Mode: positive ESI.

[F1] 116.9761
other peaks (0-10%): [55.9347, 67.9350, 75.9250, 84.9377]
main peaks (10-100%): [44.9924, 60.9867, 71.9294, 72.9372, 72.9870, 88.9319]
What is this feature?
Likely inorganic or metal-containing ion. Confidence 0.80.

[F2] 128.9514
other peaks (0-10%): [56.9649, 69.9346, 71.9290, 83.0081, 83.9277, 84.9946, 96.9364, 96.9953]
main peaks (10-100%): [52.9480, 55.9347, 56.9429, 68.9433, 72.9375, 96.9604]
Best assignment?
Likely inorganic or metal-containing ion. Confidence 0.80.

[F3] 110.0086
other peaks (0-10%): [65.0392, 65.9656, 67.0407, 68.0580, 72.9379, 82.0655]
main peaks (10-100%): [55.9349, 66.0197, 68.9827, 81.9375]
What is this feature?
Likely inorganic or metal-containing ion. Confidence 0.80.

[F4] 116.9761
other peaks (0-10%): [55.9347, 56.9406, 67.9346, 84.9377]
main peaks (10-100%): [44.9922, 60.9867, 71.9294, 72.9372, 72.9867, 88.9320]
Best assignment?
Likely inorganic or metal-containing ion. Confidence 0.80.

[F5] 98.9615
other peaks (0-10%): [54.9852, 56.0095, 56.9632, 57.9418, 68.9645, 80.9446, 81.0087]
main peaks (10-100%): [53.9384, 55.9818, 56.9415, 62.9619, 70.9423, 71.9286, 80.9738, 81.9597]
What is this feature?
Likely inorganic or metal-containing ion. Confidence 0.80.

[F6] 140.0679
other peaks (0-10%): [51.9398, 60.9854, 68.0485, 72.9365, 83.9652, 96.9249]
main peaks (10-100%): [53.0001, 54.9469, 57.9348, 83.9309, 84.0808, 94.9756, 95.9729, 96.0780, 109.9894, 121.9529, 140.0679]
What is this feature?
Mass differences fit CO2 to 96.0780. Small ions: 84.0808 C5H10N+. Possible markers: 84.0808 (lysine or pipecolate immonium).

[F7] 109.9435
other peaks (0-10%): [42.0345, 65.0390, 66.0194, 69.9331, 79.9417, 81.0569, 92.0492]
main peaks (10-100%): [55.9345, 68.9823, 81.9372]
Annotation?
Likely inorganic or metal-containing ion. Confidence 0.80.

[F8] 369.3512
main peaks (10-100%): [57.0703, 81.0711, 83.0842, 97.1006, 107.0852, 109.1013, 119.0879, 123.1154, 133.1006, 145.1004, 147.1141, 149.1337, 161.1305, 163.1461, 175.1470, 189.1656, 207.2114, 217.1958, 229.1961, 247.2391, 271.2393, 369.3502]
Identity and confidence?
Ion formula C27H45+; adduct and structure open.

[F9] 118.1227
other peaks (0-10%): [53.9394, 56.9418, 61.9270, 67.9363, 72.9859, 73.9362, 89.9395, 91.0540]
main peaks (10-100%): [44.0502 [C2H6N+ (loss of C4H10O)], 45.0346, 58.0653 [C3H8N+ (loss of C3H8O)], 59.0731, 71.9292, 72.0809 [C4H10N+ (loss of C2H6O)], 72.9370, 74.0969 [C4H12N+ (loss of C2H4O)], 100.1118 [C6H14N+ (loss of H2O)], 118.1222 [C6H16NO+ (precursor)]]
Best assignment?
Tentatively N,N-Diethylethanolamine, CCN(CC)CCO (C6H15NO, [M+H]+). This spectrum alone may not be enough to confirm it. Confidence 0.56.
Chance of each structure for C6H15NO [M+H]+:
N,N-Diethylethanolamine, CCN(CC)CCO (56%)
something else (44%)

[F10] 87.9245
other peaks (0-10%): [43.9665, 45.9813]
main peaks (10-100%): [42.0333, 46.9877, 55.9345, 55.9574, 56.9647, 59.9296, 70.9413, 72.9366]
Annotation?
Likely inorganic or metal-containing ion. Confidence 0.80.

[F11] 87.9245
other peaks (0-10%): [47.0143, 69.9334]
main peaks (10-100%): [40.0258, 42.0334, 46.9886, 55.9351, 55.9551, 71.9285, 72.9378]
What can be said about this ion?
Likely inorganic or metal-containing ion. Confidence 0.80.

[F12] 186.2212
other peaks (0-10%): [70.0664, 74.0963 [C4H12N+], 84.9599, 86.0978, 100.9305, 112.9002, 117.9624, 145.8949, 167.8740]
main peaks (10-100%): [41.0386 [C3H5+], 57.0698 [C4H9+], 72.9376, 97.9681, 130.1581 [C8H20N+ (loss of C4H8)], 186.2212 [C12H28N+ (precursor)]]
Best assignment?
Ion formula probably C12H28N+. This spectrum alone may not be enough to confirm it. Confidence 0.71.

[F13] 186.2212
other peaks (0-10%): [54.9480, 56.9639, 70.9594, 98.9711, 113.9400, 125.0298, 128.1413, 135.9069, 149.9047, 167.9739, 168.1002]
main peaks (10-100%): [41.0390 [C3H5+], 57.0702 [C4H9+], 74.0972 [C4H12N+], 130.1586 [C8H20N+ (loss of C4H8)], 186.2217 [C12H28N+ (precursor)]]
What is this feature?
Ion formula probably C12H28N+. This spectrum alone may not be enough to confirm it. Confidence 0.84.

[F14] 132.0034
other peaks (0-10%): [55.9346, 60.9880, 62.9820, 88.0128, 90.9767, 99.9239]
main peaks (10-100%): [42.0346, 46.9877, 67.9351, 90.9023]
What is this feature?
Likely inorganic or metal-containing ion. Confidence 0.80.

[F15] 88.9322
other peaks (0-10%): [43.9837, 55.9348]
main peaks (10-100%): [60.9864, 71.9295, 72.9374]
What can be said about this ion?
Likely inorganic or metal-containing ion. Confidence 0.80.

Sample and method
Organism or sample type: Homo sapiens
MS platform: 6545 Q-TOF LC/MS
Title: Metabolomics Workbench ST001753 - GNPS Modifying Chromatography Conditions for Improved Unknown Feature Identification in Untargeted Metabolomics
Tags: GNPS
MassIVE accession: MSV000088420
